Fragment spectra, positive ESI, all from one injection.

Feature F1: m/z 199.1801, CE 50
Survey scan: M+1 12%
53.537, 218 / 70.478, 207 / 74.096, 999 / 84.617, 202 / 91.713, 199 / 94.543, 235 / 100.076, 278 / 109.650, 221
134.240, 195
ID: Fragments: 100.076 C5H10NO+, 74.096 C4H12N+. Ion C11H23N2O+, likely [M+H]+ of C11H22N2O; structure open. Much of the strong signal is not assigned to this ion. It comes off at 12.5 min.

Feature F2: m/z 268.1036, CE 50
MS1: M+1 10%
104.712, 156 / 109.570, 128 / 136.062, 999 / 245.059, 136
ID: The ion is C10H14N5O4+. A better scan would help confirm this. Estimated probability 0.97. It comes off at 12.5 min.
Candidates for C10H13N5O4 [M+H]+, with the chance of each: 2-(hydroxymethyl)-5-(2-imino-1H-purin-9-yl)oxolane-3,4-diol, N=c1nc2c(c[nH]1)ncn2C1OC(CO)C(O)C1O (0.14) | Adenosine, Nc1ncnc2c1ncn2C1OC(CO)C(O)C1O (0.04) | 2-(6-aminopurin-9-yl)oxane-3,4,5-triol, Nc1ncnc2c1ncn2C1OCC(O)C(O)C1O (0.04) | something else (0.78)

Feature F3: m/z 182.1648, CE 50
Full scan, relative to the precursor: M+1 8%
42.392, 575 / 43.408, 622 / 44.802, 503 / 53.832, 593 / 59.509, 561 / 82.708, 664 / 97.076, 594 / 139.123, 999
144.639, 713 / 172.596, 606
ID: The ion is C10H20N3+. Much of the strong signal is not assigned to this ion. It comes off at 12.5 min.

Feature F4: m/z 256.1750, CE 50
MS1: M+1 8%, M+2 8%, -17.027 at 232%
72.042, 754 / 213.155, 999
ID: The ion is C10H26NO6+. Another ion of the same compound would help confirm this. It comes off at 12.5 min.

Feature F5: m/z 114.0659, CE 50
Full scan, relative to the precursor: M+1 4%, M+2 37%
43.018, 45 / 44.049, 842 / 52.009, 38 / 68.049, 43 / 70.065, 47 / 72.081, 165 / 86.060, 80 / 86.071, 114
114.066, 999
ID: Peaks explained: 86.071 C3H8N3+, 44.049 C2H6N+, 43.018 C2H3O+. Likely Creatinine, CN1CC(=O)NC1=N (C4H7N3O, [M+H]+). Likely class: Carboxylic acids and derivatives. Estimated probability 0.87. It comes off at 12.5 min.
Candidates for C4H7N3O [M+H]+, with the chance of each: Creatinine, CN1CC(=O)NC1=N (0.87) | something else (0.13)

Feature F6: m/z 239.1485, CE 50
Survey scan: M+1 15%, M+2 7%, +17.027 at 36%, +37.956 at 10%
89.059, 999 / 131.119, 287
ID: The ion is C10H23O6+. A better scan would help confirm this. Estimated probability 0.93. It comes off at 12.6 min.
Candidates for C10H22O6 [M+H]+, with the chance of each: pentaethylene glycol, OCCOCCOCCOCCOCCO (0.38) | something else (0.62)

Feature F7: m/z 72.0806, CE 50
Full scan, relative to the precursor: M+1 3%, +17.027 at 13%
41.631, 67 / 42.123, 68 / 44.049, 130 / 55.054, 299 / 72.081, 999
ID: Assigned ions: 55.054 C4H7+, 44.049 C2H6N+. Ion C4H10N+, likely [M+H]+ of C4H9N; structure open. Estimated probability 0.88. It comes off at 12.6 min.
Candidates, with the chance of each: Pyrrolidine, C1CCNC1 as [M+H]+ (0.22) | 1-aminobutan-2-ol, CCC(O)CN as [M+H-H2O]+ (0.03) | something else (0.75)

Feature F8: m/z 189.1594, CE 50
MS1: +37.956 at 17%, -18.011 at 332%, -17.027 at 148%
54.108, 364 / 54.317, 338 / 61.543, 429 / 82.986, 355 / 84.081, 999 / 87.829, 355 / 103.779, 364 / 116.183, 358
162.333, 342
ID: The ion is C9H21N2O2+. A better scan would help confirm this. Much of the strong signal is not assigned to this ion. It comes off at 12.6 min.

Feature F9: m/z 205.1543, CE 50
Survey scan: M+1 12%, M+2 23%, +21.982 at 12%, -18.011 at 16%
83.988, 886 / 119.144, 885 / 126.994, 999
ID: Tentative composition C9H21N2O3+. Much of the strong signal is not assigned to this ion. It comes off at 12.6 min.

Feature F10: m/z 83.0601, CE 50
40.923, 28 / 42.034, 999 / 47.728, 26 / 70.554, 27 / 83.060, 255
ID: The ion is C4H7N2+. A better scan would help confirm this. Estimated probability 0.98. It comes off at 12.6 min.

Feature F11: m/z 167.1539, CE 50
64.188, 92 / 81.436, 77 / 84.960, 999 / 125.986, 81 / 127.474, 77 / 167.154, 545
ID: Likely inorganic or metal-containing ion. A better scan would help confirm this. Estimated probability 0.78. The spectrum may be mixed. It comes off at 12.6 min.

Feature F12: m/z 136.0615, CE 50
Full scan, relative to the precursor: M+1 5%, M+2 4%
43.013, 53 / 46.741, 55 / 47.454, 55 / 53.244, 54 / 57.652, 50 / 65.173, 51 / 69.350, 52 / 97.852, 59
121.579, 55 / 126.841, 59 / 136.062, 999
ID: Tentative composition C5H6N5+. A better scan would help confirm this. It comes off at 12.6 min.

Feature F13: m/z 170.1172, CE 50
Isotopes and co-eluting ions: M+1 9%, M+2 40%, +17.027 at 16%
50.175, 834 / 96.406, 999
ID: The ion is C9H16NO2+. A better scan would help confirm this. Much of the strong signal is not assigned to this ion. It comes off at 12.6 min.

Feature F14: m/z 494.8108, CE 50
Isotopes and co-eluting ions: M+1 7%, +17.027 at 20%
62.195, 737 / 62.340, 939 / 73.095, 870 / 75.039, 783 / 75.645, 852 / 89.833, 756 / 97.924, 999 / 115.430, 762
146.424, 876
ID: Likely inorganic or metal-containing ion. A better scan would help confirm this. Estimated probability 0.78. It comes off at 12.6 min.

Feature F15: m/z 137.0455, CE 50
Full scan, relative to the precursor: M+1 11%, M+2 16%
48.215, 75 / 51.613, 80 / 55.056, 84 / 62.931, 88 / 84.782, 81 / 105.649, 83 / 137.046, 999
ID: Tentative composition C5H5N4O+. A better scan would help confirm this. It comes off at 12.6 min.

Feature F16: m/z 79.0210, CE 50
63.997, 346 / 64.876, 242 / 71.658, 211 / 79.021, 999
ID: The ion is C2H7OS+. A better scan would help confirm this. It comes off at 12.6 min.

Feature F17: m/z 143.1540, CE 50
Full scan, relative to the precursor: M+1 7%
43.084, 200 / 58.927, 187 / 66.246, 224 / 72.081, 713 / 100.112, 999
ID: The ion is C8H19N2+. Estimated probability 0.99. It comes off at 12.6 min.

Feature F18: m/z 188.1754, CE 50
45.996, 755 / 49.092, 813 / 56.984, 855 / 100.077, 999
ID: Tentative composition C9H22N3O+. Much of the strong signal is not assigned to this ion. The spectrum may be mixed. It comes off at 12.6 min.

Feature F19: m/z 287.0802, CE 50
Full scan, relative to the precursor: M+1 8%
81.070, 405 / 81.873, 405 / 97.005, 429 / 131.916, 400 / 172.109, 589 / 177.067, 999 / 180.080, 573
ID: Tentative composition C9H21O6P2+. Estimated probability 0.73. It comes off at 12.6 min.
Candidates for C9H20O6P2 [M+H]+, with the chance of each: CCC1(COP(C)(=O)OC)COP(C)(=O)OC1 (0.30) | something else (0.70)

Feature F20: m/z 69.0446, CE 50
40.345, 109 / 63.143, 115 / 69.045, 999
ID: The ion is C3H5N2+. May be an in-source fragment. It comes off at 12.6 min.

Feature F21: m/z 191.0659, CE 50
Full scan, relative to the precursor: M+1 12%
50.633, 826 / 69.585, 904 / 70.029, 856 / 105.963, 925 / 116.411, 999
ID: Tentative composition C6H11N2O5+. Much of the strong signal is not assigned to this ion. It comes off at 12.6 min.

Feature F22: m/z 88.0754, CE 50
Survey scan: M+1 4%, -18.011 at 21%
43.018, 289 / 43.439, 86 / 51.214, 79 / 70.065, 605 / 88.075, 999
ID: Fragments: 70.065 C4H8N+, 43.018 C2H3O+. Ion C4H10NO+, likely [M+H]+ of C4H9NO; structure open. Estimated probability 0.88. It comes off at 12.6 min.
Candidates for C4H9NO [M+H]+, with the chance of each: Dimethylacetamide, CC(=O)N(C)C (0.12) | 3-aminobutan-2-one, CC(=O)C(C)N (0.07) | pyrrolidin-3-ol, OC1CCNC1 (0.04) | 2-(1-Aziridinyl)ethanol, OCCN1CC1 (0.03) | something else (0.74)

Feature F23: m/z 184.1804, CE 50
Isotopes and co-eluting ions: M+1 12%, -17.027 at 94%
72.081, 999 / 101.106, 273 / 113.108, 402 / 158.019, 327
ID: Ion C10H22N3+, likely [M+H]+ of C10H21N3; structure open. Estimated probability 0.76. It comes off at 12.6 min.

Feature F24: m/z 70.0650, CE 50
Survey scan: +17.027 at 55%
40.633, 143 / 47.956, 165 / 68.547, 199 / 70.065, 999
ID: The ion is C4H8N+. Another ion of the same compound would help confirm this. It comes off at 12.6 min.

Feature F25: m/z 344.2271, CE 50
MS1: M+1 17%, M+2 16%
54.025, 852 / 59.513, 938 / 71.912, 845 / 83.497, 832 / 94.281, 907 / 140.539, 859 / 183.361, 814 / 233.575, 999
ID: Tentative composition C14H34NO8+. A better scan would help confirm this. Much of the strong signal is not assigned to this ion. It comes off at 12.6 min.

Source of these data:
Acquired on: Thermo Orbitrap Exploris 240
Sample: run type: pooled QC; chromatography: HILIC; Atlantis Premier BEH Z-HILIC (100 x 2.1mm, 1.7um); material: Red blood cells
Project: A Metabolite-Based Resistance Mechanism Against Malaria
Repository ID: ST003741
